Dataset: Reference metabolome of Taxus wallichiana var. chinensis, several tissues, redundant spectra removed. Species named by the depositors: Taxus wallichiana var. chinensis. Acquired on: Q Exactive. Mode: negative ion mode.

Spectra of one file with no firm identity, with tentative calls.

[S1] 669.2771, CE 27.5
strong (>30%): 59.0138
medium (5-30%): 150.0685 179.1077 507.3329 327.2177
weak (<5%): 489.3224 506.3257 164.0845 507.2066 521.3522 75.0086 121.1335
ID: Tentative composition C32H45O15-.
Peak assignments: 59.0138 C2H3O2- | 150.0685 C9H10O2-• | 179.1077 C11H15O2- | 327.2177 C18H31O5-

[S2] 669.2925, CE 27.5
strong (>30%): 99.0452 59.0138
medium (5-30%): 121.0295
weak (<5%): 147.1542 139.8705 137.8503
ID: Tentative composition C36H45O12-.
Candidates for C35H44O10 [M+HCOO]-, with the chance of each: CC=C(C)C(=O)OC1C(OC(C)=O)C2C(C)(C=O)C(OC(C)=O)CC(O)C2(C)C2CC(=O)C3(C)C(=CCC3c3ccoc3)C12C 0.15 | Ohchinolide B, CC=C(C)C(=O)OC1C2OCC3(C)C(OC(C)=O)CC(OC(C)=O)C(C)(C23)C2CC(=O)OC3CC(c4ccoc4)C(C)=C3C12C 0.06 | something else 0.79
Peak assignments: 59.0138 C2H3O2- | 99.0452 C5H7O2- | 121.0295 C7H5O2-

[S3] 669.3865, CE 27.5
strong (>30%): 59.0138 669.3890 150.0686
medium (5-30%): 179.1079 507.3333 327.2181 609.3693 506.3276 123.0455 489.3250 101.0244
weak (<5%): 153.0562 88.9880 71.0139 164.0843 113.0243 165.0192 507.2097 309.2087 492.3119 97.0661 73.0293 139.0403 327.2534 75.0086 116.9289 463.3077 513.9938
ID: Mass differences fit C6H10O5 to 507.3333. Low-mass fragments fit 123.0455 C7H7O2-, 101.0244 C4H5O3-, 59.0138 C2H3O2-. Ranked ion formulas (unconfirmed): C36H53N4O8- 0.10. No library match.

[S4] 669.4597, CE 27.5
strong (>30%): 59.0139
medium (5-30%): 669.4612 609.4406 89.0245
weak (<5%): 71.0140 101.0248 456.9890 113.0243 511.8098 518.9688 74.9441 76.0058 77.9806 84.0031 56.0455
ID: Low-mass fragments fit 89.0245 C3H5O3-, 59.0139 C2H3O2-. Ranked ion formulas (unconfirmed): C38H61N4O6- 0.14. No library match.

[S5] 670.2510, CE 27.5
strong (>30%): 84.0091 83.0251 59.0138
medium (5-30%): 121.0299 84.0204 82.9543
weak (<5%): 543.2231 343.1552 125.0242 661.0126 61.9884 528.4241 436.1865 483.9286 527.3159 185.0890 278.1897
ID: Low-mass fragments fit 84.0091 C3H2NO2-, 83.0251 C3H3N2O-, 59.0138 C2H3O2-. Formula: undetermined. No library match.

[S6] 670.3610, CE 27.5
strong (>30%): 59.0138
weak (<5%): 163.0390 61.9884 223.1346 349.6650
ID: Low-mass fragments fit 59.0138 C2H3O2-. Formula: undetermined. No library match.

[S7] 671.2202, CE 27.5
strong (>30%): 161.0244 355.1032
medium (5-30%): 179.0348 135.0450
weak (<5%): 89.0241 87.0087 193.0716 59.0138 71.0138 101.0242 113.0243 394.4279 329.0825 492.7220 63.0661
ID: Tentative composition C30H39O17-.
Peak assignments: 135.0450 C8H7O2- | 161.0244 C9H5O3- | 179.0348 C9H7O4- | 355.1032 C16H19O9-

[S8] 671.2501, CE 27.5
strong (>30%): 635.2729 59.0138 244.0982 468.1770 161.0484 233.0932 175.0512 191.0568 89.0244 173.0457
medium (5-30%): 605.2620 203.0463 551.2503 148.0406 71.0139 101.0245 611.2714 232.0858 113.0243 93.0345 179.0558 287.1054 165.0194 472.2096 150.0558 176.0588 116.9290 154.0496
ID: Mass differences fit HCl to 635.2729. Low-mass fragments fit 173.0457 C7H9O5-, 150.0558 C8H8NO2-, 113.0243 C5H5O3-, 101.0245 C4H5O3-, 93.0345 C6H5O-, 89.0244 C3H5O3-, 71.0139 C3H3O2-, 59.0138 C2H3O2-. Commonly read as 89.0244 (lactate), though other structures fit. Formula: undetermined. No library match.

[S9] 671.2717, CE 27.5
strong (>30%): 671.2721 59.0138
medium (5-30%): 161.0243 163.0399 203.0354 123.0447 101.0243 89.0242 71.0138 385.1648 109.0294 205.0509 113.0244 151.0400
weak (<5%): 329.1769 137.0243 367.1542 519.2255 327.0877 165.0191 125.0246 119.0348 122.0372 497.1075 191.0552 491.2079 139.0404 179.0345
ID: Tentative composition C35H43O13-.
Peak assignments: 59.0138 C2H3O2- | 71.0138 C3H3O2- | 89.0242 C3H5O3- | 101.0243 C4H5O3- | 109.0294 C6H5O2- | 113.0244 C5H5O3- | 119.0348 C4H7O4- | 123.0447 C7H7O2- | 125.0246 C6H5O3- | 137.0243 C7H5O3- | 139.0404 C7H7O3- | 151.0400 C8H7O3- | 161.0243 C9H5O3- | 163.0399 C9H7O3- | 165.0191 C8H5O4- | 179.0345 C9H7O4- | 203.0354 C11H7O4- | 205.0509 C11H9O4- | 327.0877 C18H15O6- | 329.1769 C20H25O4- | 385.1648 C22H25O6- | 491.2079 C29H31O7- | 519.2255 C27H35O10- | 671.2721 C35H43O13- precursor

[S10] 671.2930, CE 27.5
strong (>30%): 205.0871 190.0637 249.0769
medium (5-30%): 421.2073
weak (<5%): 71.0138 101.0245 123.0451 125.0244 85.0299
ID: Ranked ion formulas (unconfirmed): C32H47O15- 0.83. Assuming C32H47O15-: main product ions: 421.2073 C19H33O10-, 249.0769 C13H13O5-, 205.0871 C12H13O3-. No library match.

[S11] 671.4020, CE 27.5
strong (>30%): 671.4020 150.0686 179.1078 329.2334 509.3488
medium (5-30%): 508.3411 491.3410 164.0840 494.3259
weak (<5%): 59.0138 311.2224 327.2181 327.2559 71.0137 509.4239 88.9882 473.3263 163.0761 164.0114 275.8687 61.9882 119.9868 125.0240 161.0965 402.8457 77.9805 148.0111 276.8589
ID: Ion C35H59O12-, likely [M-H]- of C35H60O12; structure open.
Peak assignments: 59.0138 C2H3O2- | 150.0686 C9H10O2-• | 164.0840 C10H12O2-• | 179.1078 C11H15O2- | 311.2224 C18H31O4- | 329.2334 C18H33O5- | 494.3259 C28H46O7-• | 508.3411 C29H48O7-• | 509.3488 C29H49O7- | 671.4020 C35H59O12- precursor

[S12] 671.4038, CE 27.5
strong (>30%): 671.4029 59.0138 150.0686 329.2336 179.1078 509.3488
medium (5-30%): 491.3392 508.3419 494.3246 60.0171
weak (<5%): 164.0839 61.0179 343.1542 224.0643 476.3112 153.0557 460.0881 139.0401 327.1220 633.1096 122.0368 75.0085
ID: Ion C35H59O12-, likely [M-H]- of C35H60O12; structure open.
Peak assignments: 59.0138 C2H3O2- | 150.0686 C9H10O2-• | 179.1078 C11H15O2- | 329.2336 C18H33O5- | 491.3392 C29H47O6- | 508.3419 C29H48O7-• | 509.3488 C29H49O7- | 671.4029 C35H59O12- precursor

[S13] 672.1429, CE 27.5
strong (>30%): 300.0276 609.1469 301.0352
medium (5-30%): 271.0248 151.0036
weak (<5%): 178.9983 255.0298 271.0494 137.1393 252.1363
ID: Ranked ion formulas (unconfirmed): C27H30NO19- 0.70. If right, neutral C27H31NO19, [M-H]-. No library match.

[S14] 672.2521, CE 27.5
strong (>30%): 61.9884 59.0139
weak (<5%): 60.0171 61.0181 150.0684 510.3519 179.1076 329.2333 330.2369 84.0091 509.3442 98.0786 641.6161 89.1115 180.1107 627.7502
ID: Low-mass fragments fit 59.0139 C2H3O2-. Ranked ion formulas (unconfirmed): C30H42NO16- 0.59. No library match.

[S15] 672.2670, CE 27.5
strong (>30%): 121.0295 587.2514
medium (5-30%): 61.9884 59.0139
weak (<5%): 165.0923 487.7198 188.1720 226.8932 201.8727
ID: Ranked ion formulas (unconfirmed): C34H42NO13- 0.55. Assuming C34H42NO13-: peaks explained: 587.2514 C31H39O11-, 121.0295 C7H5O2-, 59.0139 C2H3O2-. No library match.

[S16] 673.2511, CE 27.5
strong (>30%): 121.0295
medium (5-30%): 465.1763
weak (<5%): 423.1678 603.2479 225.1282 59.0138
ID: Ion C34H41O14-, likely [M+HCOO]- of C33H40O12; structure open. Likely class: Prenol lipids.
Candidates for C33H40O12 [M+HCOO]-, with the chance of each: 7-Acetylbaccatin III, CC(=O)OC1C(=O)C2(C)C(OC(C)=O)CC3OCC3(OC(C)=O)C2C(OC(=O)c2ccccc2)C2(O)CC(O)C(C)=C1C2(C)C 0.13 | something else 0.87
Peak assignments: 121.0295 C7H5O2- | 465.1763 C23H29O10-

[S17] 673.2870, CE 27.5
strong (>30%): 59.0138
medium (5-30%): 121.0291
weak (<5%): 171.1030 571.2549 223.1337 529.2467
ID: Tentative composition C35H45O13-.
Peak assignments: 59.0138 C2H3O2- | 121.0291 C7H5O2-

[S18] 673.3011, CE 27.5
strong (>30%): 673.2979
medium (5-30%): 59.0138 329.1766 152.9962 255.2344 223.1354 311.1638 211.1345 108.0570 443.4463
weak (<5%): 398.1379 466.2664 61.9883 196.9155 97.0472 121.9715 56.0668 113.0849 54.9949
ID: Low-mass fragments fit 108.0570 C5H6N3-, 59.0138 C2H3O2-. Formula: undetermined. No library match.

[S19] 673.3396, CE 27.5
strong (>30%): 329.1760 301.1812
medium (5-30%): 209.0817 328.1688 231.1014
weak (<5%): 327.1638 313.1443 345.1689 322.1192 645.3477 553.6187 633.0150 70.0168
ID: Ranked ion formulas (unconfirmed): C41H45N4O5- 0.18. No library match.
